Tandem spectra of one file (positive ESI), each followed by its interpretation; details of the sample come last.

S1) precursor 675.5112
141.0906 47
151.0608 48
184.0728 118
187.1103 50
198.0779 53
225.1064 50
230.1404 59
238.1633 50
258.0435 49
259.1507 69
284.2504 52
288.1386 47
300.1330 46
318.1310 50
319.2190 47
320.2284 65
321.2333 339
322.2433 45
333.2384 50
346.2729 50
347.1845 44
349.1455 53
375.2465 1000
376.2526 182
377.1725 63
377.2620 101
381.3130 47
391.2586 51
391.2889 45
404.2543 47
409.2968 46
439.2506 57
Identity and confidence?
Ion formula probably C39H72NaO7+. Another ion of the same compound would help confirm this. Some main peaks are unassigned, so the spectrum may be mixed. Eluted at 7.5 min.

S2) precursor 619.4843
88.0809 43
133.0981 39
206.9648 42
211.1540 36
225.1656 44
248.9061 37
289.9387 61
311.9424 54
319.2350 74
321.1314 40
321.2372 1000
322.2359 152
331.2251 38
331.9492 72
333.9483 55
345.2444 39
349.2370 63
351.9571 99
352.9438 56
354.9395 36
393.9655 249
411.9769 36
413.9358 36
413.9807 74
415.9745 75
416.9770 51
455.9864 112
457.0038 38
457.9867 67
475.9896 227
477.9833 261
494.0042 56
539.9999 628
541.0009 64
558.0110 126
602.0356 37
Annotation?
The ion is C36H68NaO6+. Some main peaks are unassigned, so the spectrum may be mixed. Eluted at 7.6 min.

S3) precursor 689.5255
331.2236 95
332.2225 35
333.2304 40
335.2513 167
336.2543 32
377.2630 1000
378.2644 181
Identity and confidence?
Formula candidates: C37H74N2O7P+, score 0.10. Eluted at 7.9 min.

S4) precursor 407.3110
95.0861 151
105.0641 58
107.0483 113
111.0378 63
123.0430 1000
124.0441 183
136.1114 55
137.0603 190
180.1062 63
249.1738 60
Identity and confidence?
By mass alone: 137.0603 C8H9O2+, 136.1114 C9H14N+, 95.0861 C7H11+. Eluted at 7.9 min.

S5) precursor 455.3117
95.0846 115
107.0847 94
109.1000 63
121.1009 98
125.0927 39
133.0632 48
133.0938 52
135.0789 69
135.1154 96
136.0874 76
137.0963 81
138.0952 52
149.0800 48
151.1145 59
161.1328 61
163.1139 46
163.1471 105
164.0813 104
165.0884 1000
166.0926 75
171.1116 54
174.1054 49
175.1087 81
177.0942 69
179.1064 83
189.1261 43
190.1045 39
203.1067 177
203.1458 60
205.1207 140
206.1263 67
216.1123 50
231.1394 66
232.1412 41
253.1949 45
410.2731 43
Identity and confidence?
Ion formula probably C29H43O4+. A better scan would help confirm this. Some main peaks are unassigned, so the spectrum may be mixed. Eluted at 8.3 min.

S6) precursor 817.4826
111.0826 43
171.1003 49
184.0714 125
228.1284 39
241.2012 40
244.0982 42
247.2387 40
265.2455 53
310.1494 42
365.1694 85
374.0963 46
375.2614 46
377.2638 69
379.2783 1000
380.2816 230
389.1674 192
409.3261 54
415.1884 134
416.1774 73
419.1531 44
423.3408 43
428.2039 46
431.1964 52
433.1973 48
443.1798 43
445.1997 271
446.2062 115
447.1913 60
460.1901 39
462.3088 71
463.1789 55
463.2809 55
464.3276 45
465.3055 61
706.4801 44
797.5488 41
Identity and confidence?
Ion formula probably C40H75NaO13P+. Another ion of the same compound would help confirm this. Eluted at 8.3 min.

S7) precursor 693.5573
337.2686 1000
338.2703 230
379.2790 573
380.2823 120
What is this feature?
Formula candidates: C37H78N2O7P+, score 0.09. Eluted at 8.3 min.

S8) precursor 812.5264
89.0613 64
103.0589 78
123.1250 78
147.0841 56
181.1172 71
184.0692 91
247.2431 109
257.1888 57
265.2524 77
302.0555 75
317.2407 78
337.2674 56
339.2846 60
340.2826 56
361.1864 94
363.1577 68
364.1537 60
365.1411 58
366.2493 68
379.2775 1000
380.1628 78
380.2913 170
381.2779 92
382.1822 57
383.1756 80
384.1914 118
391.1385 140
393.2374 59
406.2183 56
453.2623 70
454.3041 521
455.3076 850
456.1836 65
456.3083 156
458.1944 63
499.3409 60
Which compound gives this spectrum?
Ion formula probably C40H79NO13P+. Eluted at 8.4 min.
Assigned peaks: m/z 247.2431 C18H31+ | m/z 257.1888 C18H25O+ | m/z 265.2524 C18H33O+ | m/z 302.0555 C15H13NO4P+ | m/z 340.2826 C20H38NO3+ | m/z 361.1864 C17H29O8+ | m/z 366.2493 C17H36NO7+ | m/z 380.2913 C19H43NO4P+ | m/z 383.1756 C23H28O3P+ | m/z 384.1914 C19H31NO5P+ | m/z 391.1385 C20H23O8+ | m/z 393.2374 C19H38O6P+ | m/z 453.2623 C21H42O8P+ | m/z 456.1836 C14H35NO13P+

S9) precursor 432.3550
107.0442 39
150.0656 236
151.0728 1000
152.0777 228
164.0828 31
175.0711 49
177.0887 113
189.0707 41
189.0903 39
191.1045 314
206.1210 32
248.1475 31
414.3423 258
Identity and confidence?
Formula candidates: C26H46N3O2+, score 0.24. Eluted at 8.9 min.

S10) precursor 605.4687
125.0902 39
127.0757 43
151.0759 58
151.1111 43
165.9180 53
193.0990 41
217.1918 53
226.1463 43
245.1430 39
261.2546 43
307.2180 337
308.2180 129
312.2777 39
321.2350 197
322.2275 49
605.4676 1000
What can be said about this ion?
By mass alone: 151.0759 C9H11O2+, 127.0757 C7H11O2+. Eluted at 9.4 min.

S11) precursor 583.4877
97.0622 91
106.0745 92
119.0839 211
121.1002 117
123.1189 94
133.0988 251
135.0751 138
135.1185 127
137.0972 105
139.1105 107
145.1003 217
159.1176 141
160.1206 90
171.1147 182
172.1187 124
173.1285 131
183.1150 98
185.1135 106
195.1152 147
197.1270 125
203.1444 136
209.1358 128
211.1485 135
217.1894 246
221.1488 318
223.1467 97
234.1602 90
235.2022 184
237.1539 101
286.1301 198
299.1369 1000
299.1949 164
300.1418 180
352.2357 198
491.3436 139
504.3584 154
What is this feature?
By mass alone: 145.1003 C11H13+, 121.1002 C9H13+. Eluted at 9.4 min.

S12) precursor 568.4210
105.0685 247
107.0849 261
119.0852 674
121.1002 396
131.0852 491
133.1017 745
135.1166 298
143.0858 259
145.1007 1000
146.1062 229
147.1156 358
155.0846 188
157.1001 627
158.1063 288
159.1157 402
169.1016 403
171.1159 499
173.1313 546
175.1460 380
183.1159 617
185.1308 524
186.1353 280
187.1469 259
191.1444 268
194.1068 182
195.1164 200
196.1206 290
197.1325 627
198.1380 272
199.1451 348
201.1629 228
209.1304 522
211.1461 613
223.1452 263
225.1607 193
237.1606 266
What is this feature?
By mass alone: 171.1159 C13H15+, 169.1016 C13H13+, 157.1001 C12H13+, 155.0846 C12H11+, 145.1007 C11H13+, 143.0858 C11H11+, 135.1166 C10H15+, 133.1017 C10H13+, 131.0852 C10H11+, 121.1002 C9H13+, 119.0852 C9H11+, 107.0849 C8H11+. Eluted at 9.5 min.

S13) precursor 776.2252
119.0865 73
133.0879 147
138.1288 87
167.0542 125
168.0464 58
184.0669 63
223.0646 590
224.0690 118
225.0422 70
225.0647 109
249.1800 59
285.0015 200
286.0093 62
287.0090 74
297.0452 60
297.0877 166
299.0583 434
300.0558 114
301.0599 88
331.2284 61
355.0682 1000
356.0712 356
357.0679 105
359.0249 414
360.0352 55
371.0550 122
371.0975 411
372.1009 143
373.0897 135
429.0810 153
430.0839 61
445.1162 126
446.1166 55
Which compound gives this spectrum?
Likely siloxane background ion. Eluted at 10.2 min.

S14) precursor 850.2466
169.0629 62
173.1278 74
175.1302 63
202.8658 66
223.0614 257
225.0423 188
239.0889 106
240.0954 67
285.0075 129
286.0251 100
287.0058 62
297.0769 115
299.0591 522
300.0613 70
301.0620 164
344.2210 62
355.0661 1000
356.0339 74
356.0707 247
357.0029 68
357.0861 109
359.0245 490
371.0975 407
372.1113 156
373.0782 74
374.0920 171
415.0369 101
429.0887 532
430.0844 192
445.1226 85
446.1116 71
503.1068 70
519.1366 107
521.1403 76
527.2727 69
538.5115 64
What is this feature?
Likely siloxane background ion. A better scan would help confirm this. Eluted at 10.7 min.

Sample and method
Sample origin: Mus musculus
Acquired on: maXis
Preparation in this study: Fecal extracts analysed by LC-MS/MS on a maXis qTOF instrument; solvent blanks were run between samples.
Run details: treatment: antibiotics (ampicillin, vancomycin, neomycin, metronidazole) and bile acid gavage; material: feces; method: maXis qTOF, LC-MS/MS; time: before antibiotics
Title: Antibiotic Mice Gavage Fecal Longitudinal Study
